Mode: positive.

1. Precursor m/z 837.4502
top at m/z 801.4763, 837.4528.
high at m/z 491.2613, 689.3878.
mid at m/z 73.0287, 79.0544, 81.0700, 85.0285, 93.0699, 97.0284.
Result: Mass differences fit HCl to 801.4763. Fragments with one fitting formula: 97.0284 C5H5O2+, 93.0699 C7H9+, 85.0285 C4H5O2+, 81.0700 C6H9+, 79.0544 C6H7+, 73.0287 C3H5O2+. tR 808 s.

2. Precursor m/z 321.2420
top at m/z 97.0648 [C6H9O+].
high at m/z 275.2001 [C18H27O2+ (loss of C2H6O)].
mid at m/z 79.0544 [C6H7+], 81.0700 [C6H9+], 91.0543 [C7H7+], 93.0699 [C7H9+], 95.0855 [C7H11+], 105.0698 [C8H9+], 133.1012 [C10H13+ (loss of C10H20O3)], 179.1430 [C12H19O+ (loss of C8H14O2)].
Result: A weak lead: FA 18:4;O ethyl ester, C20H32O3, [M+H]+. Estimated probability 0.67. tR 808 s.

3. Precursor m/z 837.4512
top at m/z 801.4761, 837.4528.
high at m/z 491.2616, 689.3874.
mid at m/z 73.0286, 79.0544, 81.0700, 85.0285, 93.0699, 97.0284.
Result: Mass differences fit HCl to 801.4761. Fragments with one fitting formula: 97.0284 C5H5O2+, 93.0699 C7H9+, 85.0285 C4H5O2+, 81.0700 C6H9+, 79.0544 C6H7+, 73.0286 C3H5O2+. tR 811 s.

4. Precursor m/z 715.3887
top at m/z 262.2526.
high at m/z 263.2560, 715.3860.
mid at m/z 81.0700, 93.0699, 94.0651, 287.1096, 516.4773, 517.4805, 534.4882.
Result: Tentative composition C34H60NaO14+. Much of the strong signal is not assigned to this ion. tR 814 s.

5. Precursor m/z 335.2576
top at m/z 81.0700 [C6H9+], 95.0855 [C7H11+], 335.2576 [C21H35O3+ precursor].
high at m/z 79.0544 [C6H7+], 91.0542 [C7H7+], 93.0699 [C7H9+], 107.0854 [C8H11+], 109.1011 [C8H13+], 121.1011 [C9H13+].
mid at m/z 135.1167 [C10H15+].
Result: A weak lead: MG 18:3, C21H36O4, [M+H-H2O]+. Estimated probability 0.69. tR 814 s.

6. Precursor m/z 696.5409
top at m/z 262.2526 [C18H32N+].
mid at m/z 79.0543 [C6H7+], 81.0700 [C6H9+], 93.0698 [C7H9+], 94.0651 [C6H8N+], 95.0855 [C7H11+], 121.1011 [C9H13+], 250.2526 [C17H32N+], 280.2628 [C18H34NO+], 516.4772 [C34H62NO2+ (loss of C6H12O6)].
Result: A weak lead: HexCer 34:3;O2, C40H73NO8, [M+H]+. Estimated probability 0.56. tR 815 s.

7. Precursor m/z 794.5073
top at m/z 291.1950 [C18H27O3+], 307.2262 [C19H31O3+], 597.4153 [C37H57O6+ (loss of C6H15NO6)].
high at m/z 79.0544 [C6H7+], 81.0700 [C6H9+], 93.0699 [C7H9+], 95.0855 [C7H11+], 121.1012 [C9H13+], 365.2323 [C21H33O5+].
mid at m/z 107.0856 [C8H11+].
Result: Ion C43H72NO12+, likely [M+NH4]+ of C43H68O12; structure open. Estimated probability 0.90. tR 815 s.

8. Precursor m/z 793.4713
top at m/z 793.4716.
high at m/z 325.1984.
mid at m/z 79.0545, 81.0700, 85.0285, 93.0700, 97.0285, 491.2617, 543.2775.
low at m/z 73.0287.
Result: Fragments with one fitting formula: 97.0285 C5H5O2+, 93.0700 C7H9+, 85.0285 C4H5O2+, 81.0700 C6H9+, 79.0545 C6H7+, 73.0287 C3H5O2+. tR 816 s.

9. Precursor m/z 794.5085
top at m/z 291.1950 [C18H27O3+], 307.2262 [C19H31O3+], 597.4150 [C37H57O6+ (loss of C6H15NO6)].
high at m/z 79.0544 [C6H7+], 81.0700 [C6H9+], 91.0542 [C7H7+], 93.0699 [C7H9+], 95.0855 [C7H11+], 121.1011 [C9H13+], 365.2322 [C21H33O5+].
Result: Ion C43H72NO12+, likely [M+NH4]+ of C43H68O12; structure open. Estimated probability 0.89. tR 816 s.

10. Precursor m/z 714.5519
top at m/z 262.2527 [C18H32N+].
mid at m/z 79.0544 [C6H7+], 81.0700 [C6H9+], 93.0699 [C7H9+], 94.0652 [C6H8N+], 95.0856 [C7H11+], 250.2529 [C17H32N+], 280.2630 [C18H34NO+], 516.4778 [C34H62NO2+ (loss of C6H14O7)], 534.4876 [C34H64NO3+ (loss of C6H12O6)].
Result: A weak lead: HexCer 34:2;O3, C40H75NO9, [M+H]+. Estimated probability 0.62. tR 817 s.

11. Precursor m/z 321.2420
top at m/z 97.0648 [C6H9O+], 275.2003 [C18H27O2+ (loss of C2H6O)].
high at m/z 81.0700 [C6H9+], 91.0543 [C7H7+], 93.0699 [C7H9+], 95.0855 [C7H11+], 105.0699 [C8H9+], 107.0855 [C8H11+], 119.0856 [C9H11+], 133.1012 [C10H13+ (loss of C10H20O3)].
Result: A weak lead: FA 18:4;O ethyl ester, C20H32O3, [M+H]+. Estimated probability 0.69. tR 817 s.

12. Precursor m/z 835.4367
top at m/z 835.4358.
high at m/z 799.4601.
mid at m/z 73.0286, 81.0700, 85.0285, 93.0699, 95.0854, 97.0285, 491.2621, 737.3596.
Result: Mass differences fit HCl to 799.4601. Fragments with one fitting formula: 97.0285 C5H5O2+, 95.0854 C7H11+, 93.0699 C7H9+, 85.0285 C4H5O2+, 81.0700 C6H9+, 73.0286 C3H5O2+. tR 818 s.

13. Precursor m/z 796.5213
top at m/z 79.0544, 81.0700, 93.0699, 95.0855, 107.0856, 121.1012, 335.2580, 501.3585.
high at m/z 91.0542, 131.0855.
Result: Fragments with one fitting formula: 131.0855 C10H11+, 121.1012 C9H13+, 107.0856 C8H11+, 95.0855 C7H11+, 93.0699 C7H9+, 91.0542 C7H7+, 81.0700 C6H9+, 79.0544 C6H7+. tR 821 s.

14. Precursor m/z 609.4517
top at m/z 609.4504 [C39H61O5+ precursor].
high at m/z 79.0544 [C6H7+], 81.0701 [C6H9+], 91.0543 [C7H7+], 93.0699 [C7H9+], 95.0855 [C7H11+], 105.0700 [C8H9+], 107.0855 [C8H11+], 131.0855 [C10H11+], 145.1012 [C11H13+].
Result: Tentative composition C39H61O5+. Estimated probability 0.74. tR 828 s.

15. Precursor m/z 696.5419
top at m/z 262.2527 [C18H32N+].
mid at m/z 79.0544 [C6H7+], 81.0701 [C6H9+], 91.0542 [C7H7+], 93.0699 [C7H9+], 94.0651 [C6H8N+], 95.0856 [C7H11+], 250.2529 [C17H32N+], 280.2628 [C18H34NO+], 516.4776 [C34H62NO2+ (loss of C6H12O6)].
Result: A weak lead: HexCer 34:3;O2, C40H73NO8, [M+H]+. Estimated probability 0.56. tR 829 s.

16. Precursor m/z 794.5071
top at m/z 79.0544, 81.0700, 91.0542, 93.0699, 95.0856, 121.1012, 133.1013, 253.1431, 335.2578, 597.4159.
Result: Fragments with one fitting formula: 133.1013 C10H13+, 121.1012 C9H13+, 95.0856 C7H11+, 93.0699 C7H9+, 91.0542 C7H7+, 81.0700 C6H9+, 79.0544 C6H7+. tR 830 s.

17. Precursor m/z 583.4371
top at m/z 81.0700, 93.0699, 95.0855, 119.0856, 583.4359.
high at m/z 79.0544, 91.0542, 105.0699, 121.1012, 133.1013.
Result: Tentative formulas, best first: C37H59O5+ (100% of fragment height). Assuming C37H59O5+: main product ions: 133.1013 C10H13+, 121.1012 C9H13+, 119.0856 C9H11+, 105.0699 C8H9+, 95.0855 C7H11+, 93.0699 C7H9+, 91.0542 C7H7+, 81.0700 C6H9+, 79.0544 C6H7+. tR 840 s.

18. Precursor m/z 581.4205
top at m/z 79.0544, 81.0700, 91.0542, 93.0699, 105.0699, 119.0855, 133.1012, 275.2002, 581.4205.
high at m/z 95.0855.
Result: Tentative formulas, best first: C37H57O5+ (100% of fragment height). Assuming C37H57O5+: fragment formulas: 275.2002 C18H27O2+, 133.1012 C10H13+, 119.0855 C9H11+, 105.0699 C8H9+, 95.0855 C7H11+, 93.0699 C7H9+, 91.0542 C7H7+, 81.0700 C6H9+, 79.0544 C6H7+. tR 841 s.

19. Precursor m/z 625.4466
top at m/z 79.0545 [C6H7+], 81.0701 [C6H9+], 91.0543 [C7H7+], 93.0699 [C7H9+], 95.0855 [C7H11+], 105.0699 [C8H9+], 119.0855 [C9H11+], 291.1951 [C18H27O3+], 625.4473 [C39H61O6+ precursor].
high at m/z 107.0856 [C8H11+].
Result: Tentative composition C39H61O6+. Estimated probability 0.56. tR 843 s.

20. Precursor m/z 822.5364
top at m/z 291.1950 [C18H27O3+], 335.2579 [C21H35O3+].
high at m/z 79.0544 [C6H7+], 81.0700 [C6H9+], 93.0699 [C7H9+], 95.0855 [C7H11+], 107.0855 [C8H11+], 223.1330 [C13H19O3+], 365.2325 [C21H33O5+], 625.4469 [C39H61O6+ (loss of C6H15NO6)].
Result: Ion C45H76NO12+, likely [M+NH4]+ of C45H72O12; structure open. Estimated probability 0.75. tR 844 s.

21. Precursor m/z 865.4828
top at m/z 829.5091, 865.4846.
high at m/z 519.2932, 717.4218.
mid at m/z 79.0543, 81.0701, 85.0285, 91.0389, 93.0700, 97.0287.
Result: Mass differences fit HCl to 829.5091. Fragments with one fitting formula: 97.0287 C5H5O2+, 93.0700 C7H9+, 91.0389 C3H7O3+, 85.0285 C4H5O2+, 81.0701 C6H9+, 79.0543 C6H7+. tR 845 s.

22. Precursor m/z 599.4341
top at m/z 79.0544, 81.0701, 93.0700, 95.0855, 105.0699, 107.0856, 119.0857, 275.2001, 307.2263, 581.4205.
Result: Fragments with one fitting formula: 119.0857 C9H11+, 107.0856 C8H11+, 105.0699 C8H9+, 95.0855 C7H11+, 93.0700 C7H9+, 81.0701 C6H9+, 79.0544 C6H7+. Tentative formulas, best first: C30H63O11+ (95% of fragment height); C34H63O6S+ (95% of fragment height). tR 845 s.

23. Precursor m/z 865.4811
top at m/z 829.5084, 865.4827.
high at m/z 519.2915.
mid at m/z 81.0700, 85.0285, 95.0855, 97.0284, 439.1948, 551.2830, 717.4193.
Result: Fragments with one fitting formula: 97.0284 C5H5O2+, 95.0855 C7H11+, 85.0285 C4H5O2+, 81.0700 C6H9+. tR 846 s.

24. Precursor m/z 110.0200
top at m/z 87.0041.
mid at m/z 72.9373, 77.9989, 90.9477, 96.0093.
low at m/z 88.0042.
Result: Reads as magnesium adduct ion (MgC2H4N3O+). Estimated probability 0.92. tR 849 s.

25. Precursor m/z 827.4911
top at m/z 827.4911 [C45H72NaO12+ precursor].
mid at m/z 73.0287 [C3H5O2+], 81.0700 [C6H9+], 85.0285 [C4H5O2+], 91.0542 [C7H7+], 93.0699 [C7H9+], 97.0283 [C5H5O2+], 331.1870 [C18H28NaO4+], 519.2904, 549.2648 [C27H42NaO10+].
Result: Tentative composition C45H72NaO12+. This ion alone may not settle the call. Estimated probability 0.68. tR 853 s.

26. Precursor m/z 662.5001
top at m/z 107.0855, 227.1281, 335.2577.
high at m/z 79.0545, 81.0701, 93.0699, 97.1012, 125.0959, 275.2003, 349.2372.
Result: Fragments with one fitting formula: 125.0959 C8H13O+, 107.0855 C8H11+, 97.1012 C7H13+, 93.0699 C7H9+, 81.0701 C6H9+, 79.0545 C6H7+. Tentative formulas, best first: C39H68NO7+ (96% of fragment height). tR 861 s.

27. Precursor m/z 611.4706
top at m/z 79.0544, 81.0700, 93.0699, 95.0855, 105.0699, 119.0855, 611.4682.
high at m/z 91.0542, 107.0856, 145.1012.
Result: Fragments with one fitting formula: 145.1012 C11H13+, 119.0855 C9H11+, 107.0856 C8H11+, 105.0699 C8H9+, 95.0855 C7H11+, 93.0699 C7H9+, 91.0542 C7H7+, 81.0700 C6H9+, 79.0544 C6H7+. tR 864 s.

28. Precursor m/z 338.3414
top at m/z 83.0856 [C6H11+], 95.0855 [C7H11+], 97.1012 [C7H13+], 338.3416 [C22H44NO+ precursor].
high at m/z 71.0858 [C5H11+], 81.0701 [C6H9+], 111.1167 [C8H15+], 135.1169 [C10H15+], 303.3043 [C22H39+ (loss of H2O + NH3)], 321.3151 [C22H41O+ (loss of NH3)].
Result: Ion C22H44NO+, likely [M+H]+ of C22H43NO; structure open. Class: Fatty Acyls. Estimated probability 0.98. tR 865 s.

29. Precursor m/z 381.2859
top at m/z 381.2864 [C20H37N4O3+ precursor].
high at m/z 336.2276 [C18H30N3O3+ (loss of C2H7N)].
mid at m/z 84.0808 [C5H10N+], 86.0966 [C5H12N+], 112.0756 [C6H10NO+], 126.0914 [C7H12NO+], 234.1138, 263.1382, 291.1709.
low at m/z 180.1021 [C10H14NO2+].
Result: [M+H]+ of C20H36N4O3; best candidate, uncertain: CCCCN1C(=O)C(CC(=O)NCCCN(C)C)CC(C(=O)N(C)C)=C1C. This scan alone may not settle the call. Estimated probability 0.54. tR 865 s.
Structure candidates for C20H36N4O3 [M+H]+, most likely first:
- CCCCN1C(=O)C(CC(=O)NCCCN(C)C)CC(C(=O)N(C)C)=C1C 54%
- none of these 46%

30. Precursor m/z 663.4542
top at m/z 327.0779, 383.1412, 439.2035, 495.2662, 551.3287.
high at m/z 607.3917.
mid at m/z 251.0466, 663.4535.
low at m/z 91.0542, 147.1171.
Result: Mass differences fit C4H8 to 607.3917. Tentative formulas, best first: C42H64O4P+ (95% of fragment height). tR 867 s.

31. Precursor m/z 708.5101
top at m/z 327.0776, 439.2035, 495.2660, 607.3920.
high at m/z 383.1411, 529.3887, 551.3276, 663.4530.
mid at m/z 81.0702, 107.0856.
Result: Mass differences fit C2H7N to 663.4530. Fragments with one fitting formula: 107.0856 C8H11+, 81.0702 C6H9+. tR 868 s.

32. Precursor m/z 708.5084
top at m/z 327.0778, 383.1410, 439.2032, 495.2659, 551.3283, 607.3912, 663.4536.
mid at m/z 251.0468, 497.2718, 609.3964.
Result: Tentative formulas, best first: C46H66N3O3+ (88% of fragment height). tR 874 s.

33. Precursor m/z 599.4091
top at m/z 165.0910 [C10H13O2+], 221.1537 [C14H21O2+].
high at m/z 147.0805 [C10H11O+], 203.1431 [C14H19O+], 599.4097 [C40H55O4+ precursor].
mid at m/z 93.0698 [C7H9+], 105.0699 [C8H9+], 119.0855 [C9H11+], 157.1013 [C12H13+], 247.1692 [C16H23O2+].
Result: Tentative composition C40H55O4+. Estimated probability 0.81. tR 887 s.

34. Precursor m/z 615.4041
top at m/z 165.0909 [C10H13O2+], 221.1534 [C14H21O2+], 539.2418, 615.4052 [C40H55O5+ precursor].
high at m/z 105.0698 [C8H9+], 119.0855 [C9H11+], 123.0807 [C8H11O+], 145.1014 [C11H13+], 147.0806 [C10H11O+], 151.0757 [C9H11O2+].
Result: Tentative composition C40H55O5+. This ion alone may not settle the call. Estimated probability 0.51. tR 888 s.

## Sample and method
Source: Solanum lycopersicum
Instrument: Q Exactive
Run details: material: Seedling; time: 3 days post planting; method: Scherzo column, positive ESI, Q Exactive; extract: methanol-water (1:1)
Data set: Tomato Endophyte Positive Mode
Tags: Tomato, Endophyte
MassIVE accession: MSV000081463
